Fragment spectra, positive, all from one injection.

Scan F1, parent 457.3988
>25% | 116.0692 [C5H10NO2+],158.0811 [C7H12NO3+],398.3264 [C23H44NO4+ (C3H9N lost)],457.3984 [C26H53N2O4+ (precursor)]
<25% | 112.0743 [C6H10NO+],114.0554 [C5H8NO2+],121.1014 [C9H13+],135.1165 [C10H15+],155.1186,159.0857,172.0731,198.0877,263.1518,265.1014,278.2792,282.2748,327.1174,334.3130,352.3202 [C22H42NO2+],380.3143 [C23H42NO3+ (C3H11NO lost)],381.3169,399.3271
Result: Ion formula C26H53N2O4+; adduct and structure open. A better scan would help confirm this. tR 7.2 min.

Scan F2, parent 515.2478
>25% | 102.0545 [C4H8NO2+],148.0619 [C8H8N2O+•],168.1011 [C9H14NO2+],195.0764,196.0967 [C10H14NO3+],214.1058 [C10H16NO4+],241.0781 [C8H14N2NaO5+],259.0940,319.1222,416.1780,417.1779,515.2455 [C24H36N4NaO7+ (precursor)]
<25% | 136.0597 [C4H10NO4+],171.0795 [C12H11O+],194.0778 [C8H13NNaO3+],199.1057,232.1013,242.0976 [C6H16N3O7+],244.1030,244.1226 [C19H16+•],348.1527,365.1364 [C22H21O5+]
Result: Ion C24H36N4NaO7+, likely [M+Na]+ of C24H36N4O7; structure open. Another ion of the same compound would help confirm this. tR 7.2 min.

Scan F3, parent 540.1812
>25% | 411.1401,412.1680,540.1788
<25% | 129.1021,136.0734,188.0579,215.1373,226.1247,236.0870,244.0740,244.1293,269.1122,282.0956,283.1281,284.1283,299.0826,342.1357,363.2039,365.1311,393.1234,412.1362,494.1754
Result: Precursor loses CH2O2 to 494.1754. By mass alone: 129.1021 C6H13N2O+. Formula: undetermined. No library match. tR 7.3 min.

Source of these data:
Acquired on: maXis
Study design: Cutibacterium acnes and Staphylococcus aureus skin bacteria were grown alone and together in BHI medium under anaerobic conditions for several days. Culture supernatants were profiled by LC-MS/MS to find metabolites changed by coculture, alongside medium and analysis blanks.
Time: day 10
Run type: medium control
Medium: BHI broth, anaerobic
Extract: methanol-water (4:1)
Data set: C.acnes and S.aureus BHI coculture
Repository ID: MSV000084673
